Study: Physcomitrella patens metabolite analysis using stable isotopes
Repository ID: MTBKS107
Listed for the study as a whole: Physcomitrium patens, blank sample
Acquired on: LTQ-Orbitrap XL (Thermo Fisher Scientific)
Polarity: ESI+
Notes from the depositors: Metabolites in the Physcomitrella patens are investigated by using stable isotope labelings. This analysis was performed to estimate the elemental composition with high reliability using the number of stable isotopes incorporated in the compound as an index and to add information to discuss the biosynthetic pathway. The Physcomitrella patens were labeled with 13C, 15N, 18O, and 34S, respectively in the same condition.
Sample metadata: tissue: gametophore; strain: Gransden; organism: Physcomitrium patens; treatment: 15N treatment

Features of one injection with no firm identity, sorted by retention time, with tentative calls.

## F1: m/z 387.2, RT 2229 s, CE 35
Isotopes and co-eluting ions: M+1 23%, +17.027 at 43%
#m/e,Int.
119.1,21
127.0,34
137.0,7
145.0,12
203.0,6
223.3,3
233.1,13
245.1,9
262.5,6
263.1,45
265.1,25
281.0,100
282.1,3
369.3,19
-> Tentative composition C22H27O6+. The call may need more than this one scan.

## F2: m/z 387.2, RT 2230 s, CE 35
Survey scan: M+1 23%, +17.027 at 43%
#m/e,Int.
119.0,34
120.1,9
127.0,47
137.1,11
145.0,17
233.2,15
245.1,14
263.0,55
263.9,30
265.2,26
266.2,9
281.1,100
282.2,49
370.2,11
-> Tentative composition C22H27O6+. The call may need more than this one scan.

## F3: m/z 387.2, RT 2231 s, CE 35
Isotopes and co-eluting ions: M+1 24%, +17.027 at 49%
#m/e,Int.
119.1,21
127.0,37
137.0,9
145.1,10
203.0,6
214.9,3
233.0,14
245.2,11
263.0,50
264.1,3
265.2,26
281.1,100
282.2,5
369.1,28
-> Tentative composition C22H27O6+. The call may need more than this one scan.

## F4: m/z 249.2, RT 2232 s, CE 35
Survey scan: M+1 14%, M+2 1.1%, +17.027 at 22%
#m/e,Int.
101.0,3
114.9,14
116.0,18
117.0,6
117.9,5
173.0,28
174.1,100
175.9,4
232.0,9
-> Tentative composition C13H29O4+. The call may need more than this one scan.

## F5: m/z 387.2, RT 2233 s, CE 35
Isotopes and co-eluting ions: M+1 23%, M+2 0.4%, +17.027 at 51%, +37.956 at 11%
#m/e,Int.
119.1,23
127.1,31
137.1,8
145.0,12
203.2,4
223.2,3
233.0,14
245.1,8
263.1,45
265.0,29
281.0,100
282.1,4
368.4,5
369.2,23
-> Tentative composition C22H27O6+. The call may need more than this one scan.

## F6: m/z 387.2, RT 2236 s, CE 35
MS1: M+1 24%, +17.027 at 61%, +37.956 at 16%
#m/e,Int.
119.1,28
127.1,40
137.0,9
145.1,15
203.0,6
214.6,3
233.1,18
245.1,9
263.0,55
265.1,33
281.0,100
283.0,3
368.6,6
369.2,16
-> Tentative composition C22H27O6+. The call may need more than this one scan.

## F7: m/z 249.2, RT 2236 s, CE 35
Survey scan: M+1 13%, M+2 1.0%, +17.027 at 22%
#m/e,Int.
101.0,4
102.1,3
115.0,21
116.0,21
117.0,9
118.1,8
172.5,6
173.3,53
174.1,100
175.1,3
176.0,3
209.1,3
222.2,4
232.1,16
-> Tentative composition C13H29O4+. The call may need more than this one scan.

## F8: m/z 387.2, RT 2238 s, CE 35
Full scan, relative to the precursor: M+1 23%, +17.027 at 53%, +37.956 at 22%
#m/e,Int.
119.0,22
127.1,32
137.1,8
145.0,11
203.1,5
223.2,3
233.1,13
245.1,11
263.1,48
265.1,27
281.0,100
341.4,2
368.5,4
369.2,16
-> Tentative composition C22H27O6+. The call may need more than this one scan.

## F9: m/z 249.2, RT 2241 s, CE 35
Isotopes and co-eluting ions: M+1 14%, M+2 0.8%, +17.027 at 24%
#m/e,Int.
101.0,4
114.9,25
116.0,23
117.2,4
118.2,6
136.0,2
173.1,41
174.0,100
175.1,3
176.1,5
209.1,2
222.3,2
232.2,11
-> Tentative composition C13H29O4+. The call may need more than this one scan.

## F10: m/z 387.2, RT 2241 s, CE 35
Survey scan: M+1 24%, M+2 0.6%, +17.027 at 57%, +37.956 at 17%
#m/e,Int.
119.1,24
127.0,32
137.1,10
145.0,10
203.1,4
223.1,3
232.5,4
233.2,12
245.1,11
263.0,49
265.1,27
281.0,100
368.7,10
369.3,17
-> Tentative composition C22H27O6+. The call may need more than this one scan.

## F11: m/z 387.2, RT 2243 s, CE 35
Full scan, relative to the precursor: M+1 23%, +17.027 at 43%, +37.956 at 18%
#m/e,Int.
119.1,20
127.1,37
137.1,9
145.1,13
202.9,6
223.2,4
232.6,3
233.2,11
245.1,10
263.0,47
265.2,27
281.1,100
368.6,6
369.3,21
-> Tentative composition C22H27O6+. The call may need more than this one scan.

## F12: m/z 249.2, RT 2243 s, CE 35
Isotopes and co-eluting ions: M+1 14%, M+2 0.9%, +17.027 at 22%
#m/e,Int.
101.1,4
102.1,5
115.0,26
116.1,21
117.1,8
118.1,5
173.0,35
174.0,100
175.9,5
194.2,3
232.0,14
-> Tentative composition C13H29O4+. The call may need more than this one scan.

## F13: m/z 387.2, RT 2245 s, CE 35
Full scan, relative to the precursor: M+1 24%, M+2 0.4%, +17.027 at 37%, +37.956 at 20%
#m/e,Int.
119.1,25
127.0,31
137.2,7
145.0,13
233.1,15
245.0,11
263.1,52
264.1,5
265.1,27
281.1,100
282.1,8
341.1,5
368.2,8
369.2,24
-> Tentative composition C22H27O6+. The call may need more than this one scan.

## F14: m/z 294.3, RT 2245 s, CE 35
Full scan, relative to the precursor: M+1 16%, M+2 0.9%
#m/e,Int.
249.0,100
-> Tentative composition C15H36NO4+. The call may need more than this one scan.

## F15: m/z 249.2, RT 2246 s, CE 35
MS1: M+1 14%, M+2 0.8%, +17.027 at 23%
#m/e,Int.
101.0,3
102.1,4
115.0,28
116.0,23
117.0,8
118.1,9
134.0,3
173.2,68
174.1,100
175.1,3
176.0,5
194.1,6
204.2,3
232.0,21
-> Tentative composition C13H29O4+. The call may need more than this one scan.

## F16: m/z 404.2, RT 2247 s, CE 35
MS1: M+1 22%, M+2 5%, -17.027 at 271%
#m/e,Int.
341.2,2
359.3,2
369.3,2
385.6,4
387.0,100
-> Tentative composition C22H30NO6+. The call may need more than this one scan.

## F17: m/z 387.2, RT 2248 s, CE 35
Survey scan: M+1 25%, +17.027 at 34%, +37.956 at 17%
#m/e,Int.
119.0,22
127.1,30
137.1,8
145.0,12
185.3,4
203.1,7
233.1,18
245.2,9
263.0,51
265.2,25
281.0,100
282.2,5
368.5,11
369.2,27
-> Tentative composition C22H27O6+. The call may need more than this one scan.

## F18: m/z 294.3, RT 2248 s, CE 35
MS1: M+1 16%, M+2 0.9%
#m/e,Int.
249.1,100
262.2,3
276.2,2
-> Tentative composition C15H36NO4+. The call may need more than this one scan.

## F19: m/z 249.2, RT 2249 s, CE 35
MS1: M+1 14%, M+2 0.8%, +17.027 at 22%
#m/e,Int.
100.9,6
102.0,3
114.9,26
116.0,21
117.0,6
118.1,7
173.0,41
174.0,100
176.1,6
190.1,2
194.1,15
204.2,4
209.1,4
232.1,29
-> Tentative composition C13H29O4+. The call may need more than this one scan.

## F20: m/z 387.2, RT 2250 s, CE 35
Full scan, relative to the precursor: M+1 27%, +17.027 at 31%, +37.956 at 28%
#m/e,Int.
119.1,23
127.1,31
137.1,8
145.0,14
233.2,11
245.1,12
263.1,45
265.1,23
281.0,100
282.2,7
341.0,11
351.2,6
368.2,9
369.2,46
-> Tentative composition C22H27O6+. The call may need more than this one scan.

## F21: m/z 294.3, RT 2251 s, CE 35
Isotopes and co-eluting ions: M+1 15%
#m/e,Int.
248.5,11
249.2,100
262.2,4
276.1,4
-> Tentative composition C15H36NO4+. The call may need more than this one scan.

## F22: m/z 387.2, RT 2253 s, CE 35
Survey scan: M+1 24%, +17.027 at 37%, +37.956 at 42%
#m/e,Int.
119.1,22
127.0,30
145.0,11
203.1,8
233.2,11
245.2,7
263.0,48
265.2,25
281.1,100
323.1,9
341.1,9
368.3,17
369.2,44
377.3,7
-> Tentative composition C22H27O6+. The call may need more than this one scan.

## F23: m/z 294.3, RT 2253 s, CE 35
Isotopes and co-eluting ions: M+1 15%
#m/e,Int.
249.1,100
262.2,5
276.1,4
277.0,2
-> Tentative composition C15H36NO4+. The call may need more than this one scan.

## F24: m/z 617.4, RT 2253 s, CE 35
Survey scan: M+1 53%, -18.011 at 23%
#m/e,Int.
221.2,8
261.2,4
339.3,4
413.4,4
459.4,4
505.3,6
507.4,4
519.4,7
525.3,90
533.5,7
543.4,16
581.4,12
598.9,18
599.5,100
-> Tentative composition C40H57O5+. The call may need more than this one scan.

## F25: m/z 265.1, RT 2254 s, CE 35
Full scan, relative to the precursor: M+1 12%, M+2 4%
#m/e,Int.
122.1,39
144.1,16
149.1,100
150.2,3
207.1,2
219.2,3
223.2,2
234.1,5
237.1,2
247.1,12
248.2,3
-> Tentative composition C12H17N4OS+. The call may need more than this one scan. (p = 0.68).
Candidates for C12H17N4OS [M]+, with the chance of each: Thiamine, Cc1ncc(C[n+]2csc(CCO)c2C)c(N)n1 (0.50) | not listed (0.50)

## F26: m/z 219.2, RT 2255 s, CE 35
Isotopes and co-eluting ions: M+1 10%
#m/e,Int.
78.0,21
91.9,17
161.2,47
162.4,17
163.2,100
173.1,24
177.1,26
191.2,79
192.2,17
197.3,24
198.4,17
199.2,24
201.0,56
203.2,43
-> Tentative composition C12H28OP+. The call may need more than this one scan.

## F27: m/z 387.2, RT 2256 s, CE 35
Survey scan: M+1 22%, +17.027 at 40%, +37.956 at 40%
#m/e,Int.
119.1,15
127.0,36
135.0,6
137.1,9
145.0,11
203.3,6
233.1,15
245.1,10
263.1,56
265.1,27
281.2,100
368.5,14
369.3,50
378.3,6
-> Tentative composition C22H27O6+. The call may need more than this one scan.

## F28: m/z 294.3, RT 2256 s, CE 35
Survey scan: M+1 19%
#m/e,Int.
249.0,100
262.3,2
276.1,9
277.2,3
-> Tentative composition C15H36NO4+. The call may need more than this one scan.

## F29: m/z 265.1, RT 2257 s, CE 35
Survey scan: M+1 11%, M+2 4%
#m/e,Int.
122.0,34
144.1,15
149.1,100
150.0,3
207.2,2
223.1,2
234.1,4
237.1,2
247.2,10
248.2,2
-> Tentative composition C12H17N4OS+. The call may need more than this one scan.
